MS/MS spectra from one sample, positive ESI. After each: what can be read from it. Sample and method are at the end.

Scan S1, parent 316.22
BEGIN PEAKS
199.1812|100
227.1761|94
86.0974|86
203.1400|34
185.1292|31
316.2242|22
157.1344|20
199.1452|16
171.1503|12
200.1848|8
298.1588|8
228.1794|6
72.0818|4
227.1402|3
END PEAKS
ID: Small ions: 86.0974 C5H12N+. Possible markers: 86.0974 (leucine or isoleucine immonium). No confident formula. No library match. Retention 221 s.

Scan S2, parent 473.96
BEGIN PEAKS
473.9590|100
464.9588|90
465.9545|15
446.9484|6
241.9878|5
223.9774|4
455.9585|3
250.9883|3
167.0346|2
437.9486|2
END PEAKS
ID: Reads as inorganic or metal-containing ion. Estimated probability 0.80. Retention 240 s.

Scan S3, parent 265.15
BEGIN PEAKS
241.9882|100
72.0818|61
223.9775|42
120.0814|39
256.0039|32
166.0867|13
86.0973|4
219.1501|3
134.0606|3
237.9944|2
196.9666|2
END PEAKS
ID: Small ions: 120.0814 C8H10N+, 72.0818 C4H10N+. Possible markers: 120.0814 (phenylalanine immonium). No confident formula. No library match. Retention 225 s.

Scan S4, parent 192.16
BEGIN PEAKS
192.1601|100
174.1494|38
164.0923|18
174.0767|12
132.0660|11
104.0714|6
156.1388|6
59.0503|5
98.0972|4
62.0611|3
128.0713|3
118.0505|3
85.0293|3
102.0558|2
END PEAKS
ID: Small ions: 104.0714 C4H10NO2+, 62.0611 C2H8NO+, 59.0503 C3H7O+. No confident formula. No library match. Retention 219 s.

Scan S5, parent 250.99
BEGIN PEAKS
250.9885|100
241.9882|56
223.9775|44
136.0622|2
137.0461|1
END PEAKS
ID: Reads as inorganic or metal-containing ion. Estimated probability 0.80. Retention 234 s.

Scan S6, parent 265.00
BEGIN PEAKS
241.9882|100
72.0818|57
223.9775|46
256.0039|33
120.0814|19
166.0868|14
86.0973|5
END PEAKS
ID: No confident formula. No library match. Retention 236 s.

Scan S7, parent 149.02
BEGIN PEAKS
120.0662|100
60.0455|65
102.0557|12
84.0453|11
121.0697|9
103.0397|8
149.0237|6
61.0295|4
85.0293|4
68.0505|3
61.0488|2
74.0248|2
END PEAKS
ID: No confident formula. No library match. Retention 231 s.

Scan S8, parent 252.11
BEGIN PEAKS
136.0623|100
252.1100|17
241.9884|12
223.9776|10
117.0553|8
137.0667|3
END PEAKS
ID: Small ions: 117.0553 C5H9O3+. No confident formula. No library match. Retention 214 s.

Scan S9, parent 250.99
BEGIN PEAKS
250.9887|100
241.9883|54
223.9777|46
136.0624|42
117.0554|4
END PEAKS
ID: Reads as inorganic or metal-containing ion. Estimated probability 0.80. Retention 213 s.

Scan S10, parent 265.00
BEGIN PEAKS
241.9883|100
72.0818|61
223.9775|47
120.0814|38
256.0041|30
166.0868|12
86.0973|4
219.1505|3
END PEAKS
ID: No confident formula. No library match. Retention 226 s.

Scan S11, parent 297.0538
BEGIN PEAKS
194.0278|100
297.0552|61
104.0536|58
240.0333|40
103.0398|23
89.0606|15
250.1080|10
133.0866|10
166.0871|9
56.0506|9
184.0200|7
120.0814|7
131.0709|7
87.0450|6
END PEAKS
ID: Small ions: 131.0709 C6H11O3+, 120.0814 C8H10N+, 103.0398 C4H7O3+, 89.0606 C4H9O2+, 87.0450 C4H7O2+. Possible markers: 89.0606 (polyethylene glycol unit). No confident formula. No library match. Retention 230 s.

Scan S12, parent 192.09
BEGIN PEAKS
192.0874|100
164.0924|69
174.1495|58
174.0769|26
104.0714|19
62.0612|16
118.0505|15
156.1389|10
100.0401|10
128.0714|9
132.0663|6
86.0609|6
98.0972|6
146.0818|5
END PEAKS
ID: Small ions: 98.0972 C6H12N+, 86.0609 C4H8NO+, 62.0612 C2H8NO+. No confident formula. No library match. Retention 214 s.

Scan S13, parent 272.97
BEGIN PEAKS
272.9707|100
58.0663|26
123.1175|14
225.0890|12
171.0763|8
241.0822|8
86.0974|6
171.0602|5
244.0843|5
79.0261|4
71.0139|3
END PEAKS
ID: No confident formula. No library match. Retention 234 s.

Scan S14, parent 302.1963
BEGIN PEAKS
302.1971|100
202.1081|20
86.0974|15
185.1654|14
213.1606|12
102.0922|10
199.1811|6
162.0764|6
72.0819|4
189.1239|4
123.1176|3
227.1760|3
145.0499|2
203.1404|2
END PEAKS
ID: Small ions: 123.1176 C9H15+, 102.0922 C5H12NO+, 86.0974 C5H12N+, 72.0819 C4H10N+. Possible markers: 86.0974 (leucine or isoleucine immonium). No confident formula. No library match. Retention 244 s.

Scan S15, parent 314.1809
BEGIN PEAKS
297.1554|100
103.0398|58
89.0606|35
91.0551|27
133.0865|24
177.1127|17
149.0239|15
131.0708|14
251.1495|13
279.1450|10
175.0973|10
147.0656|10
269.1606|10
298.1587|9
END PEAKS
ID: Likely magnesium adduct ion: MgC12H26N4O4+. Estimated probability 0.51. Retention 229 s.

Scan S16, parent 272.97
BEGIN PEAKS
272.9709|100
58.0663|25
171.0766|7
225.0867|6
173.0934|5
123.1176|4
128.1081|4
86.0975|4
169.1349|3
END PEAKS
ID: No confident formula. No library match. Retention 213 s.

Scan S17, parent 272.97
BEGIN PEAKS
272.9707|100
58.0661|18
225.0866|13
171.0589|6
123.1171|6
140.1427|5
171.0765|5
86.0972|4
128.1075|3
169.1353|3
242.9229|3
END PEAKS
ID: Small ions: 58.0661 C3H8N+. No confident formula. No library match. Retention 224 s.

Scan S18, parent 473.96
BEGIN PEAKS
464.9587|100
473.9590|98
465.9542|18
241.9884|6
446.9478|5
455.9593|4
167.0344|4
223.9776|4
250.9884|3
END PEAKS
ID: Reads as inorganic or metal-containing ion. Estimated probability 0.80. Retention 219 s.

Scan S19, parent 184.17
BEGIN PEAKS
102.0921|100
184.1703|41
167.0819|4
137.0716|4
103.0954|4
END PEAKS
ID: Small ions: 102.0921 C5H12NO+. No confident formula. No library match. Retention 245 s.

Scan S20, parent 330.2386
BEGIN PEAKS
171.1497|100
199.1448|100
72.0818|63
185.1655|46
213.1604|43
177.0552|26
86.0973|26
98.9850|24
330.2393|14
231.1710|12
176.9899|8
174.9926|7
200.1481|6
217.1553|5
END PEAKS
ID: Small ions: 86.0973 C5H12N+, 72.0818 C4H10N+. Possible markers: 86.0973 (leucine or isoleucine immonium). No confident formula. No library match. Retention 229 s.

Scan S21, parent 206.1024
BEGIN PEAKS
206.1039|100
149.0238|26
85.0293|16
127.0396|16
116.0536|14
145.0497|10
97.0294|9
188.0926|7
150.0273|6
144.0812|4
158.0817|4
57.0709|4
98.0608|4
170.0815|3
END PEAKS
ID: Small ions: 98.0608 C5H8NO+, 85.0293 C4H5O2+, 57.0709 C4H9+. No confident formula. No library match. Retention 217 s.

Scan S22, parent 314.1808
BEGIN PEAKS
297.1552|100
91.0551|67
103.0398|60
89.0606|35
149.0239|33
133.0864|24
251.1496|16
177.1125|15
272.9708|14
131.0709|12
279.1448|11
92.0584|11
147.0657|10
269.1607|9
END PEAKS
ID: Likely magnesium adduct ion: MgC12H26N4O4+. Estimated probability 0.51. Retention 218 s.

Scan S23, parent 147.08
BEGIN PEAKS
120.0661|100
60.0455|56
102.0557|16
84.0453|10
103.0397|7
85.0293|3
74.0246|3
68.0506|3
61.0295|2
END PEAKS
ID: No confident formula. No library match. Retention 226 s.

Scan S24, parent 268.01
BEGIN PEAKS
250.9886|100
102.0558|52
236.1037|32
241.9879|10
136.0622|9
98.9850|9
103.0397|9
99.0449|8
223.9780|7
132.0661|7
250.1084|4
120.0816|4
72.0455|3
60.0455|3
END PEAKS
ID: Reads as inorganic or metal-containing ion. A better scan would help confirm this. Estimated probability 0.78. Retention 217 s.

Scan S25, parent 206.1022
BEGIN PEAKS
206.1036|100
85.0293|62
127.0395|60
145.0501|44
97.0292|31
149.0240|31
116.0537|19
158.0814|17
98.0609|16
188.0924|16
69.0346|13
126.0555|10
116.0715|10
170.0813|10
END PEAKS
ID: Small ions: 116.0715 C5H10NO2+, 98.0609 C5H8NO+, 85.0293 C4H5O2+, 69.0346 C4H5O+. No confident formula. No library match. Retention 228 s.

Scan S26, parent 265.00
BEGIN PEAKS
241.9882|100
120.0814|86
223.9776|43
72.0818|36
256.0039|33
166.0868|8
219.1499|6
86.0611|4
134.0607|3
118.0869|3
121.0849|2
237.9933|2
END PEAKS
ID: No confident formula. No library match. Retention 215 s.

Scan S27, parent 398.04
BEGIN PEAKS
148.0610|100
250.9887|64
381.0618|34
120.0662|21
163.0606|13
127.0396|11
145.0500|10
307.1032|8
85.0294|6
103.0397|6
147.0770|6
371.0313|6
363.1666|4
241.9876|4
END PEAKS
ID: Small ions: 147.0770 C5H11N2O3+, 127.0396 C6H7O3+, 120.0662 C4H10NO3+, 103.0397 C4H7O3+, 85.0294 C4H5O2+. No confident formula. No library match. Retention 221 s.

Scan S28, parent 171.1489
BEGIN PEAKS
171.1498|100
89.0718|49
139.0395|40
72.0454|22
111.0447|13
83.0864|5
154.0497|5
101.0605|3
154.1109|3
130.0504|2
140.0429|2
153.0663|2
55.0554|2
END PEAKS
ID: Small ions: 89.0718 C3H9N2O+, 83.0864 C6H11+, 72.0454 C3H6NO+. No confident formula. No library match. Retention 228 s.

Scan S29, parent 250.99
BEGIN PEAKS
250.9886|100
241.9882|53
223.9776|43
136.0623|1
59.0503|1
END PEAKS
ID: Reads as inorganic or metal-containing ion. Estimated probability 0.80. Retention 244 s.

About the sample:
Organism or sample type: Avena barbata
Instrument: Q Exactive
Preparation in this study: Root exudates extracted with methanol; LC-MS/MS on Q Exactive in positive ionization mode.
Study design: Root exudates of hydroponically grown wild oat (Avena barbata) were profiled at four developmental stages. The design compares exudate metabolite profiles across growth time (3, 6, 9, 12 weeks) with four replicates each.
Extract: methanol
Material: root exudate
Setting: hydroponic culture
Method: positive mode, MS/MS, Q Exactive
Time: 9 weeks
Data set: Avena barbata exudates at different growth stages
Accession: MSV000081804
